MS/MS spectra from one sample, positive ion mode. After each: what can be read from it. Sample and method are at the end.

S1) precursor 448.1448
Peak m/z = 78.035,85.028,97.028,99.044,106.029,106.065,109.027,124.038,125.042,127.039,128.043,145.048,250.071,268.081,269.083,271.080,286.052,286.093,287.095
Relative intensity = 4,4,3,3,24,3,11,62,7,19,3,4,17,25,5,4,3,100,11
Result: C18H26NO12+; most likely C18H25NO12 as [M+H]+. No structure assigned. Observed at 0.5 min.

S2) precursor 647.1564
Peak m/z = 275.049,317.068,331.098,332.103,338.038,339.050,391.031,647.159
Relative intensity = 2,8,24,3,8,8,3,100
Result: Formula candidates: C28H32NaO16+, score 0.29; C25H31N2O18+, score 0.13. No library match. Observed at 4.0 min.

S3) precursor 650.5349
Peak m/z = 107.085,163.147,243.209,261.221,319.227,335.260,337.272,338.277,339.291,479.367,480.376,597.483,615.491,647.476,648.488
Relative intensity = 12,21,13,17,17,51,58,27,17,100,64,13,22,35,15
ion = C8H11+,C12H19+,C18H27+,C18H29O+,C23H29N+•,C24H33N+•,C21H37O3+,-,C24H37N+•,C29H51O5+,C29H52O5+•,C39H65O4+,C39H67O5+,-,-
Result: Ion formula probably C39H72NO6+. Estimated probability 0.73. Observed at 10.4 min.

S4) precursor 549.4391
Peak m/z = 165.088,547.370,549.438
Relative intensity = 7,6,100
ion = C8H14NaO2+,-,C34H58N2NaO2+ (precursor)
Result: Tentatively N-lignoceroyl-5-hydroxytryptamide, CCCCCCCCCCCCCCCCCCCCCCCC(=O)NCCc1c[nH]c2ccc(O)cc12 or a related isomer (C34H58N2O2, [M+Na]+). This ion alone may not settle the call. Estimated probability 0.67. Observed at 10.5 min.

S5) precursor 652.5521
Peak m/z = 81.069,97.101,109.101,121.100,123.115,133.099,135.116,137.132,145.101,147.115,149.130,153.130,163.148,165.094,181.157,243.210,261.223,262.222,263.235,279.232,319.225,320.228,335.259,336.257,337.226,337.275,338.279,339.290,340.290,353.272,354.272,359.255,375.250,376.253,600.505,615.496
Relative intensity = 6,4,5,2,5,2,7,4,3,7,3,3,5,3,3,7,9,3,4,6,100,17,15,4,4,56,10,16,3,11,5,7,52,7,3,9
ion = C6H9+,-,C8H13+,-,C9H15+,-,C10H15+,-,-,C11H15+,-,-,C12H19+,-,-,C18H27+,-,-,C18H31O+,-,C20H31O3+,-,C24H33N+•,-,-,C24H35N+•,-,C24H37N+•,-,-,-,-,-,-,-,-
Result: Ion formula probably C39H74NO6+. Estimated probability 0.73. Observed at 10.8 min.

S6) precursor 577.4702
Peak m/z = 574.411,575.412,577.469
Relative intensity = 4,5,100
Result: Ion formula C36H62N2NaO2+; adduct and structure open. This ion alone may not settle the call. Observed at 11.0 min.

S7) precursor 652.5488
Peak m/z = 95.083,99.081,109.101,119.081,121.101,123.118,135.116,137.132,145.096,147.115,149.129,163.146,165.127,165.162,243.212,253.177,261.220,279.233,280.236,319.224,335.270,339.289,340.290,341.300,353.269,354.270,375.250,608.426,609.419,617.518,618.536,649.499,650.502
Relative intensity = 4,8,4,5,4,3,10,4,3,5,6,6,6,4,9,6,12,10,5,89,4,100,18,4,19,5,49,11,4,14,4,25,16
ion = -,-,C8H13+,-,C9H13+,-,C10H15+,-,-,C11H15+,-,C12H19+,C11H17O+,-,-,C15H25O3+,C18H29O+,-,-,C20H31O3+,C25H35+,C24H37N+•,-,-,C24H35NO+•,-,-,-,-,-,-,-,-
Result: Ion formula probably C39H74NO6+. Class: Glycerolipids. Estimated probability 0.72. Observed at 11.2 min.

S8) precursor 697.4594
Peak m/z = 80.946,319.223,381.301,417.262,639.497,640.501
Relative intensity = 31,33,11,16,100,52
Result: Ion formula probably C37H69NaO8P+. The selected precursor is its M+2 isotope peak. Observed at 11.6 min.

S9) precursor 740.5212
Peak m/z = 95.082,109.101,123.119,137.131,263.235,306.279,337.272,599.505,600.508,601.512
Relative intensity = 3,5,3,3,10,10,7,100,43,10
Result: Ion formula C41H75NO8P+; adduct and structure open. Observed at 11.6 min.

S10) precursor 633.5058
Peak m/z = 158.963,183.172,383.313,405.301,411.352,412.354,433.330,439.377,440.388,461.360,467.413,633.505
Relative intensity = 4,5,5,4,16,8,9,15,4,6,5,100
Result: Ion formula probably C37H70NaO6+. This scan alone may not settle the call. Observed at 13.1 min.

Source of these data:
Source given for the study: food metagenome
Instrument: maXis
Sample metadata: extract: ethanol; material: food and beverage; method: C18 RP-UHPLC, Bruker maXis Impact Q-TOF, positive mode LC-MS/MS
Study: Global Foodomics dataset 3500
